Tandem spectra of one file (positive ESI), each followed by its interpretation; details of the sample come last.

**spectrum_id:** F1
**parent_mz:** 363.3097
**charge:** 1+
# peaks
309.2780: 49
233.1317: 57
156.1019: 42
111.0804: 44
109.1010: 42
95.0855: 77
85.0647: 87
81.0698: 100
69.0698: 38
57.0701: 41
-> Ion formula probably C20H43O5+. Observed at 310 s.
Peak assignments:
- 57.0701: C4H9+
- 69.0698: C5H9+
- 81.0698: C6H9+
- 85.0647: C5H9O+
- 95.0855: C7H11+
- 109.1010: C8H13+
- 111.0804: C7H11O+
- 309.2780: C20H37O2+ (3 H2O lost)

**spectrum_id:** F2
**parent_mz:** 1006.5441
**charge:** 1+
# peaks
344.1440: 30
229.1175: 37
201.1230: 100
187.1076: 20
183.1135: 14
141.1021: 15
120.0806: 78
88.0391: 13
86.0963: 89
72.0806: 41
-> C47H76N9O15+; most likely C47H75N9O15 as [M+H]+. No structure assigned. Observed at 310 s.
Peak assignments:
- 72.0806: C4H10N+
- 86.0963: C5H12N+
- 88.0391: C3H6NO2+
- 120.0806: C8H10N+
- 141.1021: C7H13N2O+
- 183.1135: C9H15N2O2+
- 187.1076: C8H15N2O3+
- 201.1230: C9H17N2O3+
- 229.1175: C10H17N2O4+

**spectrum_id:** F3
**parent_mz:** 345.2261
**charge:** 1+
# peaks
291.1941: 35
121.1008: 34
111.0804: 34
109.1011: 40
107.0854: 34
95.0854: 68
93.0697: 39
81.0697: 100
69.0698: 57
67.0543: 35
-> C18H33O6+; most likely C18H32O6 as [M+H]+. No structure assigned. Observed at 313 s.
Possible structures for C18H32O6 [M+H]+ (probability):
- 0.11 delta14-9-PhytoF, CCC(O)C=CC(O)C1CC(O)C(CCCCCCCC(=O)O)O1
- 0.07 delta14-10-PhytoF, CCC(O)C=CC1OC(C(O)CCCCCCCC(=O)O)CC1O
- 0.05 FA 18:2+4O, CCC(O)C1CC(O)C(C=CC(O)CCCCCCCC(=O)O)O1
- 0.05 delta10-13-PhytoF, CCC1OC(C(O)C=CC(O)CCCCCCCC(=O)O)CC1O
- 0.72 none of these
Peak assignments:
- 67.0543: C5H7+
- 69.0698: C5H9+
- 81.0697: C6H9+
- 93.0697: C7H9+
- 95.0854: C7H11+
- 107.0854: C8H11+
- 109.1011: C8H13+
- 111.0804: C7H11O+
- 121.1008: C9H13+
- 291.1941: C18H27O3+ (3 H2O lost)

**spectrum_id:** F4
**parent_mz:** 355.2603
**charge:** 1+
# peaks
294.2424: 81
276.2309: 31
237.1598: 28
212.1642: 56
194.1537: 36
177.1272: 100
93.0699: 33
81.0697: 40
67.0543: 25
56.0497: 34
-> Small ions: 93.0699 C7H9+, 81.0697 C6H9+, 67.0543 C5H7+, 56.0497 C3H6N+. No confident formula. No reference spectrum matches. Observed at 316 s.

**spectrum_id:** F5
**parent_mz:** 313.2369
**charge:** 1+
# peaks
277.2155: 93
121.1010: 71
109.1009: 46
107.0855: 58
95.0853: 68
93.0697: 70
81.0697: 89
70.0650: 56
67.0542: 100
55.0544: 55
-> Neutral losses: 2 H2O to 277.2155. Small ions: 121.1010 C9H13+, 109.1009 C8H13+, 107.0855 C8H11+, 95.0853 C7H11+, 93.0697 C7H9+, 81.0697 C6H9+, 70.0650 C4H8N+, 67.0542 C5H7+, 55.0544 C4H7+. Commonly read as 70.0650 (proline immonium), though other structures fit. No confident formula. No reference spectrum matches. Observed at 319 s.

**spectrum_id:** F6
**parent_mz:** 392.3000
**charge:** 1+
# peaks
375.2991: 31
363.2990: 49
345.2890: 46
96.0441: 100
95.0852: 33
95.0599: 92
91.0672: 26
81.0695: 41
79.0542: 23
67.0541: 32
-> Ion formula probably C20H42NO6+. Another ion of the same compound would help confirm this. Observed at 320 s.

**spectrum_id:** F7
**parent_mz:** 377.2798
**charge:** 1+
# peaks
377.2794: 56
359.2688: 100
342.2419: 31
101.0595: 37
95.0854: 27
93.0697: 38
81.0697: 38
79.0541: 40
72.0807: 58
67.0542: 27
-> C22H37N2O3+; most likely C22H36N2O3 as [M+H]+. No structure assigned. Observed at 321 s.
Peak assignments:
- 67.0542: C5H7+
- 72.0807: C4H10N+
- 79.0541: C6H7+
- 81.0697: C6H9+
- 93.0697: C7H9+
- 95.0854: C7H11+
- 101.0595: C5H9O2+
- 342.2419: C22H32NO2+ (H2O + NH3 lost)
- 359.2688: C22H35N2O2+ (H2O lost)
- 377.2794: precursor

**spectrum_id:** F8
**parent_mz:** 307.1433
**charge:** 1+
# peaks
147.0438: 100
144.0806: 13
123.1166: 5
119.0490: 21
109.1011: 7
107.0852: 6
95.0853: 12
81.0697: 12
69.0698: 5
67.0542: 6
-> Tentatively O=C(C=Cc1ccc(O)cc1)NCCc1c[nH]c2ccccc12 (C19H18N2O2, [M+H]+). Observed at 322 s.
Possible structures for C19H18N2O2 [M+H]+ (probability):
- 0.50 O=C(C=Cc1ccc(O)cc1)NCCc1c[nH]c2ccccc12
- 0.03 O=C(C=Cc1ccc(O)cc1)NCCc1cc2ccccc2[nH]1
- 0.47 none of these
Peak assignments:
- 67.0542: C5H7+
- 69.0698: C5H9+
- 81.0697: C6H9+
- 95.0853: C7H11+
- 107.0852: C8H11+
- 109.1011: C8H13+
- 119.0490: C8H7O+
- 144.0806: C10H10N+
- 147.0438: C9H7O2+

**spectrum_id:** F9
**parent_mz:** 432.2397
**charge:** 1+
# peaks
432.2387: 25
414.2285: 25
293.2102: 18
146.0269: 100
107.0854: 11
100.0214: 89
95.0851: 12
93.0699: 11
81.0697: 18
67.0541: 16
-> Ion formula probably C21H38NO6S+. This scan alone may not settle the call. Observed at 322 s.
Peak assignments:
- 67.0541: C5H7+
- 81.0697: C6H9+
- 93.0699: C7H9+
- 95.0851: C7H11+
- 100.0214: C4H6NS+
- 107.0854: C8H11+
- 146.0269: C5H8NO2S+
- 293.2102: C18H29O3+
- 432.2387: precursor

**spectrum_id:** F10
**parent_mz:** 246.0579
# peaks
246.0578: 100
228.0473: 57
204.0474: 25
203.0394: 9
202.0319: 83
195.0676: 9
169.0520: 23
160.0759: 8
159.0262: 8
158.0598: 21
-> C13H12NO2S+; most likely C13H11NO2S as [M+H]+. No structure assigned. Observed at 325 s.
Peak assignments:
- 158.0598: C10H8NO+ (C3H4OS lost)
- 159.0262: C10H7S+ (C3H5NO2 lost)
- 160.0759: C10H10NO+ (C3H2OS lost)
- 169.0520: C11H7NO+•
- 195.0676: C13H9NO+•
- 202.0319: C11H8NOS+ (C2H4O lost)
- 203.0394: C11H9NOS+•
- 204.0474: C11H10NOS+ (C2H2O lost)
- 228.0473: C13H10NOS+ (H2O lost)
- 246.0578: precursor

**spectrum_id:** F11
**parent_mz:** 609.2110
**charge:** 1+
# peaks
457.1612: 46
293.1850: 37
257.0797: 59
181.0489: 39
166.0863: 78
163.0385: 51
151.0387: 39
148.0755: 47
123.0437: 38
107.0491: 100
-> Small ions: 166.0863 C9H12NO2+, 123.0437 C7H7O2+, 107.0491 C7H7O+. No confident formula. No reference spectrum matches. Observed at 334 s.

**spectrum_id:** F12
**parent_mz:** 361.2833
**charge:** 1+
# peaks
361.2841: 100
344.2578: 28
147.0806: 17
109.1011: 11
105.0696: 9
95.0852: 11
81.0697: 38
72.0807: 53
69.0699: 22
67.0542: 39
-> Ion formula probably C22H37N2O2+. Observed at 336 s.
Peak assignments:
- 67.0542: C5H7+
- 69.0699: C5H9+
- 72.0807: C4H10N+
- 81.0697: C6H9+
- 95.0852: C7H11+
- 105.0696: C8H9+
- 109.1011: C8H13+
- 147.0806: C10H11O+
- 344.2578: C22H34NO2+ (NH3 lost)
- 361.2841: precursor

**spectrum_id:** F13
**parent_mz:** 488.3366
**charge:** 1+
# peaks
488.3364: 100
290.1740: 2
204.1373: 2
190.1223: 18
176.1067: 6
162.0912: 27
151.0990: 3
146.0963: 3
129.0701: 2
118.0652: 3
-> Tentative formulas, best first: C29H46NO5+ (94% of fragment height). Assuming C29H46NO5+: fragment formulas: 290.1740 C17H24NO3+, 204.1373 C13H18NO+, 190.1223 C12H16NO+, 176.1067 C11H14NO+, 162.0912 C10H12NO+, 146.0963 C10H12N+, 129.0701 C10H9+, 118.0652 C8H8N+. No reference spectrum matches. Observed at 337 s.

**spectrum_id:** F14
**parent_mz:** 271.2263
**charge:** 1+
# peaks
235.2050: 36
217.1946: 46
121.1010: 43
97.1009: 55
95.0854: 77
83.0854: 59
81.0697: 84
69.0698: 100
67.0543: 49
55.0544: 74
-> Composition C16H31O3+; not identified further. Class: Fatty Acyls. Observed at 338 s.
Peak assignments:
- 55.0544: C4H7+
- 67.0543: C5H7+
- 69.0698: C5H9+
- 81.0697: C6H9+
- 83.0854: C6H11+
- 95.0854: C7H11+
- 97.1009: C7H13+
- 121.1010: C9H13+
- 217.1946: C16H25+ (3 H2O lost)
- 235.2050: C16H27O+ (2 H2O lost)

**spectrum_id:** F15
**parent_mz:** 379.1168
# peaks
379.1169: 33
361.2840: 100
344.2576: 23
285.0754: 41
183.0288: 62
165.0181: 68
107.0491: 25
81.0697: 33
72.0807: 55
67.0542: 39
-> C22H19O6+; most likely C22H18O6 as [M+H]+. No structure assigned. This scan alone may not settle the call. Observed at 342 s.
Possible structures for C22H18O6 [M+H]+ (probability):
- 0.13 Phelligrin A, O=C1CC(c2ccc(O)cc2)Oc2cc(O)c(Cc3ccccc3O)c(O)c21
- 0.04 O=C1CC(c2ccc(O)cc2)Oc2c(Cc3ccc(O)cc3)c(O)cc(O)c21
- 0.03 O=C1CC(c2ccc(O)cc2)Oc2c(Cc3ccccc3O)c(O)cc(O)c21 (in silico)
- 0.80 none of these
Peak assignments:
- 67.0542: C5H7+
- 81.0697: C6H9+
- 107.0491: C7H7O+
- 165.0181: C8H5O4+
- 183.0288: C8H7O5+
- 285.0754: C16H13O5+ (C6H6O lost)
- 379.1169: precursor

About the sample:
Organism or sample type: Mus musculus
MS platform: Q Exactive
Preparation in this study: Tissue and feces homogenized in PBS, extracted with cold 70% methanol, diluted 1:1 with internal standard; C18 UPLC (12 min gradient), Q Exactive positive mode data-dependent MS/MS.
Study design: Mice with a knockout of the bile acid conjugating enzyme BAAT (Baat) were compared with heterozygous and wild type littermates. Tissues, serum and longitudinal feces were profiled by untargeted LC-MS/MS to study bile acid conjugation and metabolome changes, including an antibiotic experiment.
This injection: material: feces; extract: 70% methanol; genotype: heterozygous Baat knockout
Dataset: BAAT knockout mouse metabolome
Repository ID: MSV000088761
